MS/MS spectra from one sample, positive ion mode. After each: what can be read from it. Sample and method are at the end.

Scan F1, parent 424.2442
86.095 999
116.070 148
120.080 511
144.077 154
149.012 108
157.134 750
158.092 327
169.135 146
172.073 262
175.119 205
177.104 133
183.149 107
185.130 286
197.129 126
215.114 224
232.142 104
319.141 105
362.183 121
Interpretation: Low-mass fragments fit 120.080 C8H10N+, 116.070 C5H10NO2+. Often a marker: 120.080 (phenylalanine immonium); isomers are possible. No formula scored well. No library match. tR 188 s.

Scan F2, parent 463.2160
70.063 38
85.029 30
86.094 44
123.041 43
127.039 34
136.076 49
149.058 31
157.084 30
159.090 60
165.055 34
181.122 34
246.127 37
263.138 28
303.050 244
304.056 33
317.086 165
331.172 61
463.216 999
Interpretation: The ion is C19H36NaO11+. A better scan would help confirm this. tR 195 s.

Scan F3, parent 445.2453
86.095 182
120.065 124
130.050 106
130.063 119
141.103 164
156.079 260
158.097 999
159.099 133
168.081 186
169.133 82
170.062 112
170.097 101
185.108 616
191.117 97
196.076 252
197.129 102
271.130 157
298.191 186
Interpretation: C23H33N4O5+; most likely C23H32N4O5 as [M+H]+. No structure assigned. tR 203 s.
Peak assignments: 120.065 = C4H10NO3+; 130.050 = C5H8NO3+; 141.103 = C7H13N2O+; 158.097 = C11H12N+; 168.081 = C12H10N+; 169.133 = C9H17N2O+; 170.097 = C12H12N+; 185.108 = C12H13N2+; 196.076 = C13H10NO+; 197.129 = C10H17N2O2+; 271.130 = C15H17N3O2+•; 298.191 = C18H24N3O+
Structure candidates for C23H32N4O5 [M+H]+, most likely first: CC(C)CC(NC(=O)C1Cc2c([nH]c3ccccc23)C(C)N1)C(=O)NC(C(=O)O)C(C)O (in silico), p=11%; something else, p=89%

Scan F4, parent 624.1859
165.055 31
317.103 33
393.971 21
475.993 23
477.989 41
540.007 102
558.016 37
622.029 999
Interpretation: Best ion formula, uncertain: C27H34N3O12S+. Some main peaks are unassigned, so the spectrum may be mixed. tR 181 s.

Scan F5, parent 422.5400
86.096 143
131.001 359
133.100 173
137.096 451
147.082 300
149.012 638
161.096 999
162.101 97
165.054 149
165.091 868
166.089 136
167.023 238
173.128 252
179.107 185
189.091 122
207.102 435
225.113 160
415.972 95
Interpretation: Low-mass fragments fit 137.096 C9H13O+, 86.096 C5H12N+. No formula scored well. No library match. tR 192 s.

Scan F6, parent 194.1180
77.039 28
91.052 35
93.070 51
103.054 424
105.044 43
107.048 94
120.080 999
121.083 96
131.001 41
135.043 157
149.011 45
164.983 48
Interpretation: Best ion formula, uncertain: C11H16NO2+. This spectrum alone may not be enough to confirm it. tR 166 s.
Peak assignments: 93.070 = C7H9+; 103.054 = C8H7+ (loss of C3H9NO2); 120.080 = C8H10N+ (loss of C3H6O2)
Structure candidates for C11H15NO2 [M+H]+, most likely first: Ethyl L-phenylalanate, CCOC(=O)C(N)Cc1ccccc1, p=44%; something else, p=56%

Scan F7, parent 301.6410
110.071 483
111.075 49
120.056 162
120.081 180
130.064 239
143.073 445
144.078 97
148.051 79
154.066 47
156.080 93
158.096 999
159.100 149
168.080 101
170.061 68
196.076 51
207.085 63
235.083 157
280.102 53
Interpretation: No formula scored well. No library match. tR 189 s.

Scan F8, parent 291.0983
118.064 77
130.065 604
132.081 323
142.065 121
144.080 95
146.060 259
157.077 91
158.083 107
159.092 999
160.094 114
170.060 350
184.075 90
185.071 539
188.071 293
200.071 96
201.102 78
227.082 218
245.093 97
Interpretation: [M+H]+ of C14H14N2O5; best candidate, uncertain: Malonyltryptophan, O=C(O)CC(=O)NC(Cc1c[nH]c2ccccc12)C(=O)O. Likely class: Carboxylic acids and derivatives. tR 188 s.
Peak assignments: 130.065 = C9H8N+; 132.081 = C9H10N+; 142.065 = C10H8N+; 144.080 = C10H10N+; 146.060 = C9H8NO+; 157.077 = C10H9N2+; 158.083 = C10H10N2+•; 159.092 = C10H11N2+; 170.060 = C11H8NO+; 184.075 = C12H10NO+; 185.071 = C11H9N2O+; 188.071 = C11H10NO2+; 200.071 = C12H10NO2+ (loss of C2H5NO3); 201.102 = C12H13N2O+ (loss of C2H2O4); 227.082 = C13H11N2O2+ (loss of CH2O2 + H2O)
Structure candidates for C14H14N2O5 [M+H]+, most likely first: Malonyltryptophan, O=C(O)CC(=O)NC(Cc1c[nH]c2ccccc12)C(=O)O, p=66%; something else, p=34%

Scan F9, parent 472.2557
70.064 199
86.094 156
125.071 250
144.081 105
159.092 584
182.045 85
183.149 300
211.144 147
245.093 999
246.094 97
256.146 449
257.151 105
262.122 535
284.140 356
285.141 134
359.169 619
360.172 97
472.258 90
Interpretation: C24H34N5O5+; most likely C24H33N5O5 as [M+H]+. No structure assigned. tR 203 s.
Peak assignments: 125.071 = C6H9N2O+; 144.081 = C10H10N+; 159.092 = C10H11N2+; 183.149 = C10H19N2O+; 211.144 = C11H19N2O2+; 256.146 = C17H20O2+•; 262.122 = C18H16NO+; 284.140 = C16H18N3O2+; 359.169 = C18H23N4O4+; 472.258 = C24H34N5O5+ (precursor)
Structure candidates for C24H33N5O5 [M+H]+, most likely first: CC(C)CC(N)C(=O)N1CCCC1C(=O)NC(Cc1c[nH]c2ccccc12)C(=O)NCC(=O)O (in silico), p=5%; CCC(C)C(N)C(=O)N1CCCC1C(=O)NC(Cc1c[nH]c2ccccc12)C(=O)NCC(=O)O (in silico), p=5%; something else, p=90%

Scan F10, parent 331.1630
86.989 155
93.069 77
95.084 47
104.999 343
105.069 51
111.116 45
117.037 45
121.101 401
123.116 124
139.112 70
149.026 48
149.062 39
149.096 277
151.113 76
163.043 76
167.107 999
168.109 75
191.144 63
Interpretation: Low-mass fragments fit 167.107 C10H15O2+, 149.096 C10H13O+, 123.116 C9H15+, 121.101 C9H13+, 105.069 C8H9+. No formula scored well. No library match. tR 198 s.

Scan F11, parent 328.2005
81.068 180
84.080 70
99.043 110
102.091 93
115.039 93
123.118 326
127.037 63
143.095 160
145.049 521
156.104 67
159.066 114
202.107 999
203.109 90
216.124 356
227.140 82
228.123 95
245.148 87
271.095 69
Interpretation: Low-mass fragments fit 115.039 C5H7O3+. No formula scored well. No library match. tR 195 s.

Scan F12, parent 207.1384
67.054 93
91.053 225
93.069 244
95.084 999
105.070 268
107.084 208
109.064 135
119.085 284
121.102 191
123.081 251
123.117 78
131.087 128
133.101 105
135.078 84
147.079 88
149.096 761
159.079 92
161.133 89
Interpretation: C13H19O2+; most likely C13H18O2 as [M+H]+. No structure assigned. tR 170 s.
Peak assignments: 67.054 = C5H7+; 93.069 = C7H9+; 95.084 = C7H11+; 105.070 = C8H9+; 109.064 = C7H9O+ (loss of C6H10O); 119.085 = C9H11+ (loss of C4H8O2); 121.102 = C9H13+ (loss of C4H6O2); 123.081 = C8H11O+ (loss of C5H8O); 123.117 = C9H15+ (loss of C4H4O2); 133.101 = C10H13+ (loss of C3H6O2); 149.096 = C10H13O+ (loss of C3H6O); 159.079 = C11H11O+ (loss of C2H8O); 161.133 = C12H17+ (loss of CH2O2)
Structure candidates for C13H18O2 [M+H]+, most likely first: 4-Oxo-b-ionone, CC(=O)C=CC1=C(C)C(=O)CCC1(C)C, p=6%; 3,5,5-trimethyl-4-[(E)-3-oxobut-1-enyl]cyclohex-3-en-1-one, CC(=O)C=CC1=C(C)CC(=O)CC1(C)C, p=4%; something else, p=90%

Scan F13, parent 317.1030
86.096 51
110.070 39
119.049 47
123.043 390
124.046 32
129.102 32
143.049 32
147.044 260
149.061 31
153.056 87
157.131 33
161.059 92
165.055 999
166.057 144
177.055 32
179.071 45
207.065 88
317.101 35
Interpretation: C17H17O6+; most likely C17H16O6 as [M+H]+. No structure assigned. tR 183 s.
Peak assignments: 119.049 = C8H7O+; 123.043 = C7H7O2+; 147.044 = C9H7O2+; 161.059 = C10H9O2+; 165.055 = C9H9O3+; 179.071 = C10H11O3+; 207.065 = C11H11O4+; 317.101 = C17H17O6+ (precursor)

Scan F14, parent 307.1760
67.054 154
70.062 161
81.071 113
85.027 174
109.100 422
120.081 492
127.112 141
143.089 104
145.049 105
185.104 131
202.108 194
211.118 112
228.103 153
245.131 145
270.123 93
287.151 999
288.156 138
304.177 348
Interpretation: Neutral losses: C6H12O6 to 127.112. Low-mass fragments fit 127.112 C8H15O+, 120.081 C8H10N+, 109.100 C8H13+, 67.054 C5H7+. Often a marker: 120.081 (phenylalanine immonium); isomers are possible. No formula scored well. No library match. tR 173 s.

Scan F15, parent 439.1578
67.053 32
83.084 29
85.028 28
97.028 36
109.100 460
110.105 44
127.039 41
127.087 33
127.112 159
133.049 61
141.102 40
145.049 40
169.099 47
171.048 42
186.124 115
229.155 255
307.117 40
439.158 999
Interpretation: Best ion formula, uncertain: C19H28NaO10+. Another ion of the same compound would help confirm this. tR 173 s.
Peak assignments: 85.028 = C4H5O2+; 97.028 = C5H5O2+; 109.100 = C8H13+; 127.039 = C6H7O3+; 127.112 = C8H15O+; 133.049 = C5H9O4+; 145.049 = C6H9O4+; 229.155 = C14H22NaO+; 307.117 = C16H19O6+; 439.158 = C19H28NaO10+ (precursor)

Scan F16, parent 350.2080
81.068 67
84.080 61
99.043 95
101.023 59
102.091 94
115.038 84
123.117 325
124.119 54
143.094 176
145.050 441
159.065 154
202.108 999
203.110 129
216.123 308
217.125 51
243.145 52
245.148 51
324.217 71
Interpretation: C18H28N3O4+; most likely C18H27N3O4 as [M+H]+. No structure assigned. A better scan would help confirm this. tR 190 s.
Peak assignments: 84.080 = C5H10N+; 99.043 = C5H7O2+; 101.023 = C4H5O3+; 102.091 = C5H12NO+; 123.117 = C9H15+; 145.050 = C6H9O4+; 159.065 = C7H11O4+; 202.108 = C9H16NO4+; 216.123 = C10H18NO4+; 245.148 = C11H21N2O4+

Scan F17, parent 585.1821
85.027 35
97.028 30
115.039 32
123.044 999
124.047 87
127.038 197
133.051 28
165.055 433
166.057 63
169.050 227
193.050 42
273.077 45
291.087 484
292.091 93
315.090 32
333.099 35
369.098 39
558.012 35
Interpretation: [M+H]+ of C26H32O15; a weak lead is 3-hydroxyphloretin 2'-O-xylosylglucoside, O=C(CCc1ccc(O)c(O)c1)c1c(O)cc(O)cc1OC1OC(COC2OCC(O)C(O)C2O)C(O)C(O)C1O or something close to it. Likely class: Flavonoids. tR 194 s.
Peak assignments: 123.044 = C7H7O2+; 127.038 = C6H7O3+; 165.055 = C9H9O3+; 169.050 = C8H9O4+; 193.050 = C10H9O4+; 291.087 = C15H15O6+

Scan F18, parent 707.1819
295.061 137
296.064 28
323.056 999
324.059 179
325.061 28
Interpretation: Best ion formula, uncertain: C32H35O18+. tR 179 s.
Peak assignments: 323.056 = C18H11O6+

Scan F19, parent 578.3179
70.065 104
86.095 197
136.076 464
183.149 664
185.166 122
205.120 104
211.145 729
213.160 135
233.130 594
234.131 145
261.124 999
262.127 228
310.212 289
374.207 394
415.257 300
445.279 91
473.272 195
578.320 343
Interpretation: C28H44N5O8+; most likely C28H43N5O8 as [M+H]+. No structure assigned. tR 180 s.
Peak assignments: 70.065 = C4H8N+; 136.076 = C8H10NO+; 183.149 = C10H19N2O+; 205.120 = C11H15N3O+•; 213.160 = C11H21N2O2+; 261.124 = C14H17N2O3+; 310.212 = C16H28N3O3+; 374.207 = C20H28N3O4+; 415.257 = C24H35N2O4+; 473.272 = C22H39N3O8+•; 578.320 = C28H44N5O8+ (precursor)

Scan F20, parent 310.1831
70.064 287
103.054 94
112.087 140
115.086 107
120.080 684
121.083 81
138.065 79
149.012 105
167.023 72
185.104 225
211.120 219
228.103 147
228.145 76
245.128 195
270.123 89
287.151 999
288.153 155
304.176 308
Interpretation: Low-mass fragments fit 120.080 C8H10N+, 115.086 C5H11N2O+, 112.087 C5H10N3+, 103.054 C8H7+. Often a marker: 120.080 (phenylalanine immonium); isomers are possible. No formula scored well. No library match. tR 175 s.

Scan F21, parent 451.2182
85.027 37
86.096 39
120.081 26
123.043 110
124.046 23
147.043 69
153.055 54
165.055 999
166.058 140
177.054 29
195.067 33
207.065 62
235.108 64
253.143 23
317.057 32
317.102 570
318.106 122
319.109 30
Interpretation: C20H35O11+; most likely C20H34O11 as [M+H]+. No structure assigned. A better scan would help confirm this. tR 185 s.
Peak assignments: 123.043 = C7H7O2+; 153.055 = C8H9O3+; 165.055 = C9H9O3+; 207.065 = C11H11O4+
Structure candidates for C20H34O11 [M+H]+, most likely first: CC(CC=CCC(C)C(CC(=O)O)OC1OC(CO)C(O)C(O)C1O)C(O)CC(=O)O, p=19%; something else, p=81%

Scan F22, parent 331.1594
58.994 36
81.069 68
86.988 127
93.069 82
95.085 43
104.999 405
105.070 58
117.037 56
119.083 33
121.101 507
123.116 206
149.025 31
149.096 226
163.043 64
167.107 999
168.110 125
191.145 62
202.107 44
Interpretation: Low-mass fragments fit 167.107 C10H15O2+, 149.096 C10H13O+, 123.116 C9H15+, 121.101 C9H13+, 105.070 C8H9+, 93.069 C7H9+. No formula scored well. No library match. tR 199 s.

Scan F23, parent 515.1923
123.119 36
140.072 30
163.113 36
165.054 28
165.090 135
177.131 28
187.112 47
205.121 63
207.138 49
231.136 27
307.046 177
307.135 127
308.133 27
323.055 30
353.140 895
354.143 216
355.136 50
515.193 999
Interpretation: Best ion formula, uncertain: C22H36NaO10S+. tR 200 s.
Peak assignments: 165.090 = C10H13O2+; 187.112 = C13H15O+; 207.138 = C13H19O2+; 307.046 = C9H16NaO8S+; 515.193 = C22H36NaO10S+ (precursor)

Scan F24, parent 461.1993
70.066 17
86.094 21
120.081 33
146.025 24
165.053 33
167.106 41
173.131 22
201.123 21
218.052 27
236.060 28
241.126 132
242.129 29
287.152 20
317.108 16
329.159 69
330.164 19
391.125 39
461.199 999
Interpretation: Low-mass fragments fit 120.081 C8H10N+. Often a marker: 120.081 (phenylalanine immonium); isomers are possible. No formula scored well. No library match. tR 174 s.

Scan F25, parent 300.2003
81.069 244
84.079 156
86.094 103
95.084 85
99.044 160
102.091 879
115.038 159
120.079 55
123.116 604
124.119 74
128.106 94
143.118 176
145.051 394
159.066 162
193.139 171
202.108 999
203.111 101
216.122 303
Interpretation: Reads as magnesium adduct ion (MgC12H31NO4Na+). tR 178 s.

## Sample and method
Source given for the study: food metagenome
MS platform: maXis
Time: day 16 of fermentation
Material: particulate matter from fermenting juice
Strain: apple variety Newtown Pippen
Extract: methanol
Method: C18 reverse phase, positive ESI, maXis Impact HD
Latitude and longitude as deposited: 33.03 N, 116.58 W
Data set: GFOP - Food - Plate1-26;28
